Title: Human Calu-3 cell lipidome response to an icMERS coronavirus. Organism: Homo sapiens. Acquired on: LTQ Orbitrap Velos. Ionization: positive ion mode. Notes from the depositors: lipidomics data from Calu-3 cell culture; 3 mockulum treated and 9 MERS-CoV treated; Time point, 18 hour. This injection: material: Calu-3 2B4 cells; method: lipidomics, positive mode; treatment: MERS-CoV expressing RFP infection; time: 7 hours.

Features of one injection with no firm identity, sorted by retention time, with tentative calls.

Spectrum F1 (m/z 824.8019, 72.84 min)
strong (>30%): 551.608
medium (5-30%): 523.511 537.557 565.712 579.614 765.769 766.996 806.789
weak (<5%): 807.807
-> Best ion formula, uncertain: C52H106NO5+.

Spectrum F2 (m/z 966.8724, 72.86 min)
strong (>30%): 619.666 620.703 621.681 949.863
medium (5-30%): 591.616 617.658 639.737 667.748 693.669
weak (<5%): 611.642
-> Best ion formula, uncertain: C63H114NO5+. What was isolated is the M+2 isotope of that ion.

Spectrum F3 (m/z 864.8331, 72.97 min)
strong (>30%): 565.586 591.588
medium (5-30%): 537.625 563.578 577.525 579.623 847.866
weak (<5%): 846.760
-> Best ion formula, uncertain: C55H110NO5+.

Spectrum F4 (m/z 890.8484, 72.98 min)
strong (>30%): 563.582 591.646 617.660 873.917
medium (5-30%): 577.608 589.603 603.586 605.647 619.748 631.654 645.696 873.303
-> Best ion formula, uncertain: C57H112NO5+.

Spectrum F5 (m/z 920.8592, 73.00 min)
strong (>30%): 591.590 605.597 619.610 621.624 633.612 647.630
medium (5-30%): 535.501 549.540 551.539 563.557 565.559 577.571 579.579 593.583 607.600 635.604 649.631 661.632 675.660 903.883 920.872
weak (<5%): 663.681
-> Best ion formula, uncertain: C58H114NO6+.

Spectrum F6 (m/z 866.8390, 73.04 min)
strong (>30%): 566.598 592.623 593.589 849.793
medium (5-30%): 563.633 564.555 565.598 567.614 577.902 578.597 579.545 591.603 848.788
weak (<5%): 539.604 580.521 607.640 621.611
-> Best ion formula, uncertain: C55H110NO5+. What was isolated is the M+2 isotope of that ion.

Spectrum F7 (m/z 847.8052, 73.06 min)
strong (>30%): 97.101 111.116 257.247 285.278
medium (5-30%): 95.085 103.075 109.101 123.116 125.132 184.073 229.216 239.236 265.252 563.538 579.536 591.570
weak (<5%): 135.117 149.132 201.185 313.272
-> Best ion formula, uncertain: C55H107O5+.
Peaks:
  591.570 C39H75O3+
  563.538 C37H71O3+
  313.272 C19H37O3+
  285.278 C18H37O2+
  265.252 C18H33O+
  257.247 C16H33O2+
  239.236 C16H31O+
  229.216 C14H29O2+
  201.185 C12H25O2+
  149.132 C11H17+
  135.117 C10H15+
  125.132 C9H17+
  123.116 C9H15+
  111.116 C8H15+
  109.101 C8H13+
  103.075 C5H11O2+
  97.101 C7H13+
  95.085 C7H11+

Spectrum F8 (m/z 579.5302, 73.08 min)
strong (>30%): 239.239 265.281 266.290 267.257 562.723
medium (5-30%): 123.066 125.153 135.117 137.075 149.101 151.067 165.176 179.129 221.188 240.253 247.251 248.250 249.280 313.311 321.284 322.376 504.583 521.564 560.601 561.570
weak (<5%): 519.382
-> Best ion formula, uncertain: C37H71O4+. This scan alone may not settle the call.

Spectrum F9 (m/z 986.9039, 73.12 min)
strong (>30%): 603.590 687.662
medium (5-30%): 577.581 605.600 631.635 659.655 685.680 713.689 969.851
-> Ion C63H120NO6+, likely [M+NH4]+ of C63H116O6; structure open. This scan alone may not settle the call.
Peaks:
  687.662 C46H87O3+

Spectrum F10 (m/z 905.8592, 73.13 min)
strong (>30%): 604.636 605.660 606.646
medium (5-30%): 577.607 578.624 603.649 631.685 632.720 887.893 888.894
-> Best ion formula, uncertain: C57H113N2O5+. This scan alone may not settle the call.

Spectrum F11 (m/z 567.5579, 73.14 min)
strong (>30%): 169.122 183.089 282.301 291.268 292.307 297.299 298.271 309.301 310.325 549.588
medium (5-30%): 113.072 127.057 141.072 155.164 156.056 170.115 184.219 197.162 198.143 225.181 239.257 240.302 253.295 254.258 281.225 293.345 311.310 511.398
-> Best ion formula, uncertain: C39H71N2+. This scan alone may not settle the call.

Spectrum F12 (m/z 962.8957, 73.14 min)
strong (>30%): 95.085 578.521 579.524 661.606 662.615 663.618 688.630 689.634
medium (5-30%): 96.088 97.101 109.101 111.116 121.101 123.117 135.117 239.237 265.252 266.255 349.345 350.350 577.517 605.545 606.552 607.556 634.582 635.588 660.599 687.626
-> Best ion formula, uncertain: C61H118NO6+. What was isolated is the M+2 isotope of that ion.

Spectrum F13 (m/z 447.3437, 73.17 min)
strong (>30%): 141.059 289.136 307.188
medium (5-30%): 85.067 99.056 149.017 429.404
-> Best ion formula, uncertain: C28H47O4+. This scan alone may not settle the call. Much of the strong signal is not assigned to this ion.

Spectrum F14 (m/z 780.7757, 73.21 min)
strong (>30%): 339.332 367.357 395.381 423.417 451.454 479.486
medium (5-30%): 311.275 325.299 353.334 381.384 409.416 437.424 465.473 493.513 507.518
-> Best ion formula, uncertain: C50H102NO4+. This scan alone may not settle the call.

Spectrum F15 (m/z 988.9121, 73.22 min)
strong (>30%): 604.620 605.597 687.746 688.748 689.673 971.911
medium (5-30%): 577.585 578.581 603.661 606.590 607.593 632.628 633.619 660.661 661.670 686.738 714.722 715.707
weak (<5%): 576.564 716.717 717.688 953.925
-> Best ion formula, uncertain: C63H120NO6+. What was isolated is the M+2 isotope of that ion.

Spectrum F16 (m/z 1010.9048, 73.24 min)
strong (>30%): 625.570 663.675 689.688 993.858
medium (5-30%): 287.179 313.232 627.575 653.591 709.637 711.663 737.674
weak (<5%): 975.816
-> Best ion formula, uncertain: C65H120NO6+.

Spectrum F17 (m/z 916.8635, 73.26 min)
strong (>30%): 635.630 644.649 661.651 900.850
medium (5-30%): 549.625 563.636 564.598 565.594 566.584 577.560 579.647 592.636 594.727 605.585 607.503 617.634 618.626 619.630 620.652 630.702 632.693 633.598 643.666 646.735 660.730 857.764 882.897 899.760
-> Best ion formula, uncertain: C59H114NO5+.

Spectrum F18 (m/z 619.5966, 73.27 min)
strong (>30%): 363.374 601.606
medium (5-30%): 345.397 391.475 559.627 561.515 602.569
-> Likely inorganic or metal-containing ion.

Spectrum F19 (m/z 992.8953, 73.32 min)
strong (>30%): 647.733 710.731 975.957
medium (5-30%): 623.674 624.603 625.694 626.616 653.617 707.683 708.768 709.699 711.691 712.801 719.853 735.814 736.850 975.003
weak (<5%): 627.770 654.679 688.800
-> Best ion formula, uncertain: C65H118NO5+. This scan alone may not settle the call.
